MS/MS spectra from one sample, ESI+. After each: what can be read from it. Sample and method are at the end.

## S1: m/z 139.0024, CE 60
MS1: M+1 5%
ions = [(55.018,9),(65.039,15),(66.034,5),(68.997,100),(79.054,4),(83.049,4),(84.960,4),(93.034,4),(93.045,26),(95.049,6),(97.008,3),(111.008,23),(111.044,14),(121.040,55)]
Neutral losses: CO to 111.008. Best ion formula, uncertain: C6H3O4+. RT 38 s.

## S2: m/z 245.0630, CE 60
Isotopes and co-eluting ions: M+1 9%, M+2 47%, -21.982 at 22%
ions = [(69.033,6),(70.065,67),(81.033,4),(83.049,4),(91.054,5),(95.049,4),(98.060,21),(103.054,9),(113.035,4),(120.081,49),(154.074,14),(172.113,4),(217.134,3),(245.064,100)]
Fragments with one fitting formula: 113.035 C4H5N2O2+, 103.054 C8H7+, 98.060 C5H8NO+, 95.049 C6H7O+, 91.054 C7H7+, 81.033 C5H5O+, 70.065 C4H8N+, 69.033 C4H5O+. Possible markers: 70.065 (proline immonium). No formula scored well. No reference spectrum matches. RT 36 s.

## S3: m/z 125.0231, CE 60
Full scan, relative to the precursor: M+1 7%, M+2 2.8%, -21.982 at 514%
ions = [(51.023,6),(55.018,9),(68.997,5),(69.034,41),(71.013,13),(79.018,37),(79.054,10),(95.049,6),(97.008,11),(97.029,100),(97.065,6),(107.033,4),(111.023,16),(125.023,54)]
Neutral losses: CO to 97.029, CH2O2 to 79.018. Best ion formula, uncertain: C6H5O3+. RT 38 s.
Ranked candidates for C6H4O3 [M+H]+: 4-oxopyran-3-carbaldehyde, O=Cc1coccc1=O (0.13); O=C1C=CC(O)=CC1=O (in silico) (0.06); something else (0.81)

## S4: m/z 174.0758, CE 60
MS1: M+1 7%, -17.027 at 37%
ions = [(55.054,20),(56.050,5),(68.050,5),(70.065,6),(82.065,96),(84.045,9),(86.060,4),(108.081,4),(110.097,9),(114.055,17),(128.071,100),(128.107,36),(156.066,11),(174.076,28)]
Neutral losses: H2O to 156.066, CH2O2 to 128.071, C2H4O2 to 114.055. Likely formula C7H11NO4 ([M+H]+, ion C7H12NO4+). RT 35 s.

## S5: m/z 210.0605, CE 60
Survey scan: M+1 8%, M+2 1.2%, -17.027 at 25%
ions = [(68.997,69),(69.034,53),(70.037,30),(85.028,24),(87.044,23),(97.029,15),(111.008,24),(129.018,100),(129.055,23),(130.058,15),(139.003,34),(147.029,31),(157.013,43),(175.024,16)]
Neutral losses: H2O + NH3 to 175.024. Tentatively Citric acid, O=C(O)CC(O)(CC(=O)O)C(=O)O (C6H8O7, [M+NH4]+). RT 35 s.
Ranked candidates for C6H8O7 [M+NH4]+: Citric acid, O=C(O)CC(O)(CC(=O)O)C(=O)O (0.54); 2-(dioxiran-3-ylmethyl)-2-hydroxybutanedioic acid, O=C(O)CC(O)(CC1OO1)C(=O)O (0.08); 2-[(3R)-3,5,5-trihydroxy-2-oxooxolan-3-yl]acetic acid, O=C(O)CC1(O)CC(O)(O)OC1=O (0.07); something else (0.31)

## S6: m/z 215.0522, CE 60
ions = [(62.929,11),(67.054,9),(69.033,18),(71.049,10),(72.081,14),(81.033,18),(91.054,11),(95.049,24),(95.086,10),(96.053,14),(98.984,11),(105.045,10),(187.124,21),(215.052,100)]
Likely formula C7H12O6 ([M+Na]+, ion C7H12NaO6+). Another ion of the same compound would help confirm this. The spectrum may be mixed. RT 36 s.

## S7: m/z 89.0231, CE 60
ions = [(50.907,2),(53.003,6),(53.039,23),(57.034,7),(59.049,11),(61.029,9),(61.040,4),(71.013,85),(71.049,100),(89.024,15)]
Neutral losses: H2O to 71.013. Likely formula C3H4O3 ([M+H]+, ion C3H5O3+). The spectrum may be mixed. RT 35 s.

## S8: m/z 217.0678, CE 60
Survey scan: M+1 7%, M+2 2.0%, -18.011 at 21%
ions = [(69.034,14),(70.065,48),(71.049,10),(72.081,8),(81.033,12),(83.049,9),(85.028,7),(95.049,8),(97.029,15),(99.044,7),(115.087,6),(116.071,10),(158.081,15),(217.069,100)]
Fragments with one fitting formula: 81.033 C5H5O+, 71.049 C4H7O+, 70.065 C4H8N+. Possible markers: 70.065 (proline immonium). No formula scored well. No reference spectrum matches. RT 35 s.

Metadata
Species: Cormus domestica
MS platform: Thermo Q Exactive Orbitrap
Study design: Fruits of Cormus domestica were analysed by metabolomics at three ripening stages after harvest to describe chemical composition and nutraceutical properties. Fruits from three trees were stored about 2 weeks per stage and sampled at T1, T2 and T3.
Method: positive mode, data-dependent top5 MS2
Time: T2 (ripening stage 2)
Material: fruit
Extract: ethanol:water 4:1
Sample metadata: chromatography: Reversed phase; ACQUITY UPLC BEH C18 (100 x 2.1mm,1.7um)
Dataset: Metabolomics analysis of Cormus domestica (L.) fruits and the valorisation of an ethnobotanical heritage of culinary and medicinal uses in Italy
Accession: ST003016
